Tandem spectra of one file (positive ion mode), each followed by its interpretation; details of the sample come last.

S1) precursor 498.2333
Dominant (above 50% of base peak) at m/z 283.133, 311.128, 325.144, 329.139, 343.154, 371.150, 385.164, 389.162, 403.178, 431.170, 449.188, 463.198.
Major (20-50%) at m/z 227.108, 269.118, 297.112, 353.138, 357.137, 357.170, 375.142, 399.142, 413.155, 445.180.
Best ion formula, uncertain: C24H36NO10+. Observed at 457 s.

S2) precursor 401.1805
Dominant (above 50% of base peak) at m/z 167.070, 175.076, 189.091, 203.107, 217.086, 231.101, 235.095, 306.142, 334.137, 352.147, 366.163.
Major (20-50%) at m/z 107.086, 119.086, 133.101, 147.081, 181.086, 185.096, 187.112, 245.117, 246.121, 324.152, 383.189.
Best ion formula, uncertain: C19H29O9+. Observed at 460 s.
Candidates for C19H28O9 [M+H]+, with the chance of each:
- Hexose +, CC1=CC(=O)CC(C)(C)C1(O)C=CC(=O)COC1OC(CO)C(O)C(O)C1O: 0.13
- CC(=O)OC1CC2C(C)(O)CC3OC(=O)C(C)C3C(OC(C)=O)C2(O)C1(C)O: 0.04
- other: 0.83
Assigned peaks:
- m/z 107.086 C8H11+
- m/z 119.086 C9H11+
- m/z 133.101 C10H13+
- m/z 147.081 C10H11O+
- m/z 167.070 C9H11O3+
- m/z 175.076 C11H11O2+
- m/z 181.086 C10H13O3+
- m/z 185.096 C13H13O+
- m/z 187.112 C13H15O+
- m/z 189.091 C12H13O2+
- m/z 203.107 C13H15O2+
- m/z 217.086 C13H13O3+

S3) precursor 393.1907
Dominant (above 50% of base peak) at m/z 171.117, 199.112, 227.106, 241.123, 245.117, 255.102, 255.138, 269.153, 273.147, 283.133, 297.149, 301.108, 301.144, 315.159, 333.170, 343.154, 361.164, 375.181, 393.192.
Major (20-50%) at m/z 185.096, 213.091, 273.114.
Ion C21H29O7+, likely [M+H]+ of C21H28O7; structure open. Observed at 488 s.
Assigned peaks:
- m/z 171.117 C13H15+
- m/z 185.096 C13H13O+
- m/z 199.112 C14H15O+
- m/z 213.091 C14H13O2+
- m/z 241.123 C16H17O2+
- m/z 245.117 C15H17O3+
- m/z 255.138 C17H19O2+
- m/z 273.114 C16H17O4+
- m/z 283.133 C18H19O3+
- m/z 297.149 C19H21O3+ (loss of C2H8O4)
- m/z 301.144 C18H21O4+ (loss of C3H8O3)
- m/z 315.159 C19H23O4+ (loss of C2H6O3)
- m/z 333.170 C19H25O5+ (loss of C2H4O2)
- m/z 343.154 C20H23O5+ (loss of CH6O2)
- m/z 375.181 C21H27O6+ (loss of H2O)
- m/z 393.192 C21H29O7+ precursor

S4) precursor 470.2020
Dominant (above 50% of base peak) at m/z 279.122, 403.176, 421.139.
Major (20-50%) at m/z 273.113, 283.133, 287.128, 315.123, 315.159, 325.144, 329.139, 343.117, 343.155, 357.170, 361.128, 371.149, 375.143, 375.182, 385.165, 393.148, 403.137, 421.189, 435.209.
Composition C22H32NO10+; not identified further. Observed at 471 s.

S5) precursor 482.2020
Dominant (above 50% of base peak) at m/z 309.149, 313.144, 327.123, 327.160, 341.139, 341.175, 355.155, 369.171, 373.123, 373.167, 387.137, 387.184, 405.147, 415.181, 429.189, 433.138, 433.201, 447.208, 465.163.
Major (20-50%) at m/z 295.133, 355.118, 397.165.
Ion C23H32NO10+, likely [M+NH4]+ of C23H28O10; structure open. Observed at 457 s.

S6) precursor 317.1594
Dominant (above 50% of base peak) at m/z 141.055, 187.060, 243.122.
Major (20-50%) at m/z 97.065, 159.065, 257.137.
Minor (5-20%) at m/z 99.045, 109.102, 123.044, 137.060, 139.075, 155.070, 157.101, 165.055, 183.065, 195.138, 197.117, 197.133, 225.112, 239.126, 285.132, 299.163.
Ion C15H25O7+, likely [M+H]+ of C15H24O7; structure open. Observed at 462 s.
Assigned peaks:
- m/z 97.065 C6H9O+
- m/z 99.045 C5H7O2+
- m/z 109.102 C8H13+
- m/z 123.044 C7H7O2+
- m/z 137.060 C8H9O2+
- m/z 139.075 C8H11O2+
- m/z 141.055 C7H9O3+
- m/z 155.070 C8H11O3+
- m/z 157.101 C12H13+
- m/z 159.065 C7H11O4+
- m/z 165.055 C9H9O3+
- m/z 183.065 C9H11O4+
- m/z 187.060 C8H11O5+
- m/z 197.117 C11H17O3+

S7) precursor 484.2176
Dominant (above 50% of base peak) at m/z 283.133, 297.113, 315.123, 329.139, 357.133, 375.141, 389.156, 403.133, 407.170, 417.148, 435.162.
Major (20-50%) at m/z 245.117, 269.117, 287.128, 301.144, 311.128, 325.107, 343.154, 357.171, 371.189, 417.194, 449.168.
Ion C23H34NO10+, likely [M+NH4]+ of C23H30O10; structure open. Observed at 480 s.

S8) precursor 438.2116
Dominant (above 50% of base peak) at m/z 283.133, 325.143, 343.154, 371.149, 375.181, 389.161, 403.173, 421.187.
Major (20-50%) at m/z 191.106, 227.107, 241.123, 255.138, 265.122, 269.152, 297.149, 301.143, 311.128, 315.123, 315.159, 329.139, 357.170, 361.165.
Ion C22H32NO8+, likely [M+NH4]+ of C22H28O8; structure open. Observed at 467 s.
Assigned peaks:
- m/z 191.106 C12H15O2+
- m/z 227.107 C15H15O2+
- m/z 241.123 C16H17O2+
- m/z 255.138 C17H19O2+
- m/z 297.149 C19H21O3+
- m/z 311.128 C19H19O4+
- m/z 315.159 C19H23O4+
- m/z 325.143 C20H21O4+
- m/z 329.139 C19H21O5+
- m/z 343.154 C20H23O5+ (loss of C2H9NO3)
- m/z 357.170 C21H25O5+ (loss of CH7NO3)
- m/z 361.165 C20H25O6+ (loss of C2H7NO2)
- m/z 371.149 C21H23O6+ (loss of CH9NO2)
- m/z 375.181 C21H27O6+ (loss of CH5NO2)
- m/z 389.161 C21H25O7+ (loss of CH7NO)
- m/z 421.187 C22H29O8+ (loss of NH3)

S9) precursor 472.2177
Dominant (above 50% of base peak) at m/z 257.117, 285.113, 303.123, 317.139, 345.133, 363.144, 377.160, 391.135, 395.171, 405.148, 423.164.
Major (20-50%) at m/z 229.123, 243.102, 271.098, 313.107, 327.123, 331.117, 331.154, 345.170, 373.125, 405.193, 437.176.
Ion C22H34NO10+, likely [M+NH4]+ of C22H30O10; structure open. Observed at 489 s.
Assigned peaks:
- m/z 229.123 C15H17O2+
- m/z 243.102 C15H15O3+
- m/z 257.117 C16H17O3+
- m/z 327.123 C19H19O5+
- m/z 331.154 C19H23O5+
- m/z 345.133 C19H21O6+
- m/z 345.170 C20H25O5+
- m/z 363.144 C19H23O7+
- m/z 377.160 C20H25O7+ (loss of C2H9NO3)
- m/z 395.171 C20H27O8+ (loss of C2H7NO2)

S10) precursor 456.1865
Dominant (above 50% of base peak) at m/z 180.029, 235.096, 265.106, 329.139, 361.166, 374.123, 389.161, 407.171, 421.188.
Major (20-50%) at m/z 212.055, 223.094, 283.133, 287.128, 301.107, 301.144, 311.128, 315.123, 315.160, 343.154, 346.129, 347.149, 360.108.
Best ion formula, uncertain: C21H30NO10+. Observed at 455 s.
Assigned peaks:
- m/z 180.029 C8H6NO4+
- m/z 283.133 C18H19O3+
- m/z 287.128 C17H19O4+
- m/z 301.144 C18H21O4+
- m/z 311.128 C19H19O4+
- m/z 315.123 C18H19O5+
- m/z 315.160 C19H23O4+
- m/z 329.139 C19H21O5+
- m/z 343.154 C20H23O5+
- m/z 346.129 C18H20NO6+
- m/z 347.149 C19H23O6+
- m/z 360.108 C18H18NO7+ (loss of C3H12O3)
- m/z 361.166 C20H25O6+ (loss of CH5NO4)
- m/z 374.123 C19H20NO7+ (loss of C2H10O3)

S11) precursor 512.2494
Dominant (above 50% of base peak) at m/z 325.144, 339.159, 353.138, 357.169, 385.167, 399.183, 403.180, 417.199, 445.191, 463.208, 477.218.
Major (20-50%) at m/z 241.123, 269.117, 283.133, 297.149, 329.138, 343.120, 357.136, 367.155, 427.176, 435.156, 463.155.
Best ion formula, uncertain: C25H38NO10+. A better scan would help confirm this. Observed at 469 s.

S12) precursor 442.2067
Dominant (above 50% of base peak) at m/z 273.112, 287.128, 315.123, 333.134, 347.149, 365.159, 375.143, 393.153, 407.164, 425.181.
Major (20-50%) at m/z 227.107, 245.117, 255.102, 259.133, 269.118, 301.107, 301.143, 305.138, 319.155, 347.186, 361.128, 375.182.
Ion C21H32NO9+, likely [M+NH4]+ of C21H28O9; structure open. Observed at 471 s.
Assigned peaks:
- m/z 227.107 C15H15O2+
- m/z 259.133 C16H19O3+
- m/z 305.138 C17H21O5+
- m/z 315.123 C18H19O5+
- m/z 319.155 C18H23O5+
- m/z 333.134 C18H21O6+
- m/z 347.149 C19H23O6+ (loss of C2H9NO3)
- m/z 347.186 C20H27O5+ (loss of CH5NO4)
- m/z 365.159 C19H25O7+ (loss of C2H7NO2)
- m/z 425.181 C21H29O9+ (loss of NH3)

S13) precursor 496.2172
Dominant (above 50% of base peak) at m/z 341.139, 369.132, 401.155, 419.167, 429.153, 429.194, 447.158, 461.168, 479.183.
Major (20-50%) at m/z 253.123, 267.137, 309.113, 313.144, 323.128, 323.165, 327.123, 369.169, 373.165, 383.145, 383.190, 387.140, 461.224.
Composition C24H34NO10+; not identified further. Observed at 471 s.

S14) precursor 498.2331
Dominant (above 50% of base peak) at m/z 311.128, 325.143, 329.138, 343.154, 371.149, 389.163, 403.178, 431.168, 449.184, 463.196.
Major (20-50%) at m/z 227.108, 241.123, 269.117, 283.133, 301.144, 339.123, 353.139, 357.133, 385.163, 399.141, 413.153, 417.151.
Ion C24H36NO10+, likely [M+NH4]+ of C24H32O10; structure open. Observed at 481 s.

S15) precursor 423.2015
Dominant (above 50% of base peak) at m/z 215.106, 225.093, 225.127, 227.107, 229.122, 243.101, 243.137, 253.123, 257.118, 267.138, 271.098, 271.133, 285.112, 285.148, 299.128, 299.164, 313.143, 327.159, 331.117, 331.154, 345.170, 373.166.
Ion C22H31O8+, likely [M+H]+ of C22H30O8; structure open. Observed at 475 s.
Assigned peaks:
- m/z 225.093 C15H13O2+
- m/z 225.127 C16H17O+
- m/z 227.107 C15H15O2+
- m/z 229.122 C15H17O2+
- m/z 257.118 C16H17O3+
- m/z 271.133 C17H19O3+
- m/z 313.143 C19H21O4+
- m/z 327.159 C20H23O4+ (loss of C2H8O4)
- m/z 331.154 C19H23O5+ (loss of C3H8O3)
- m/z 345.170 C20H25O5+ (loss of C2H6O3)
- m/z 373.166 C21H25O6+ (loss of CH6O2)

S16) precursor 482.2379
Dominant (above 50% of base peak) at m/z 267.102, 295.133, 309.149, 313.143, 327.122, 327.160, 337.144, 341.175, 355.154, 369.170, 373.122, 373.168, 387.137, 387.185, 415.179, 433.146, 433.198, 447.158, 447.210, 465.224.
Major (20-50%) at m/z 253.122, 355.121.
Ion C24H36NO9+, likely [M+NH4]+ of C24H32O9; structure open. Some main peaks are unassigned, so the spectrum may be mixed. Observed at 476 s.

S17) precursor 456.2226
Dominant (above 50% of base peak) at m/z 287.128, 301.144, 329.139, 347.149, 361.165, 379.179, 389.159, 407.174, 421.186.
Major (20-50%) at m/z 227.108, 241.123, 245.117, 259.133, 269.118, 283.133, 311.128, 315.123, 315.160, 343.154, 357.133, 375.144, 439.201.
Ion C22H34NO9+, likely [M+NH4]+ of C22H30O9; structure open. Observed at 486 s.

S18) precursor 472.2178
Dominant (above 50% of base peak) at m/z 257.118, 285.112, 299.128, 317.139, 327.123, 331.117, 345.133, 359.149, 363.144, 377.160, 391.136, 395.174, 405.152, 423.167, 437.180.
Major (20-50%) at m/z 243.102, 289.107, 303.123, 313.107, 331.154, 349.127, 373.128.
Ion C22H34NO10+, likely [M+NH4]+ of C22H30O10; structure open. Observed at 456 s.

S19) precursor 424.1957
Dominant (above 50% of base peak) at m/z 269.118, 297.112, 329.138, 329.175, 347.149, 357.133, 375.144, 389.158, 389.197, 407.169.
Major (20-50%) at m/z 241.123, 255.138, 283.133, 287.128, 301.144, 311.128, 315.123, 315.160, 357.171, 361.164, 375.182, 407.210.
Ion C21H30NO8+, likely [M+NH4]+ of C21H26O8; structure open. Observed at 472 s.

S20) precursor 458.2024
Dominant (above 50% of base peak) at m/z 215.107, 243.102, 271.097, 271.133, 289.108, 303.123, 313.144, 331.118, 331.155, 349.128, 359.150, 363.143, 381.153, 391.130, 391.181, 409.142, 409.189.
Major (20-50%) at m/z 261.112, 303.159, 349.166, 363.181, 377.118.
Ion C21H32NO10+, likely [M+NH4]+ of C21H28O10; structure open. Observed at 487 s.

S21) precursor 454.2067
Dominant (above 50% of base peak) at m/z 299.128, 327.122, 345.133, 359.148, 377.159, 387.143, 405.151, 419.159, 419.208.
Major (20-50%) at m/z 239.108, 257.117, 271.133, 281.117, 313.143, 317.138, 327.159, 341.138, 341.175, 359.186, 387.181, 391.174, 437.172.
Ion C22H32NO9+, likely [M+NH4]+ of C22H28O9; structure open. Observed at 465 s.

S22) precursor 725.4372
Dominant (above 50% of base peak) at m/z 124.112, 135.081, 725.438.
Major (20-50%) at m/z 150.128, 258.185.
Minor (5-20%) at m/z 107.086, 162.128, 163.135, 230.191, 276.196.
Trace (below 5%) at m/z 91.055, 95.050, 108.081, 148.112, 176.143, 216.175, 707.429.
Tentative formulas, best first: C41H61N2O9+ (90% of fragment height). The first would be C41H60N2O9 as [M+H]+. If C41H61N2O9+: peaks explained: 707.429 C41H59N2O8+, 276.196 C17H26NO2+, 258.185 C17H24NO+, 230.191 C16H24N+, 216.175 C15H22N+, 176.143 C12H18N+, 162.128 C11H16N+, 150.128 C10H16N+, 148.112 C10H14N+, 135.081 C9H11O+, 124.112 C8H14N+, 107.086 C8H11+, 91.055 C7H7+. Observed at 491 s.

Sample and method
Source given for the study: environmental samples
Acquired on: Q Exactive
Preparation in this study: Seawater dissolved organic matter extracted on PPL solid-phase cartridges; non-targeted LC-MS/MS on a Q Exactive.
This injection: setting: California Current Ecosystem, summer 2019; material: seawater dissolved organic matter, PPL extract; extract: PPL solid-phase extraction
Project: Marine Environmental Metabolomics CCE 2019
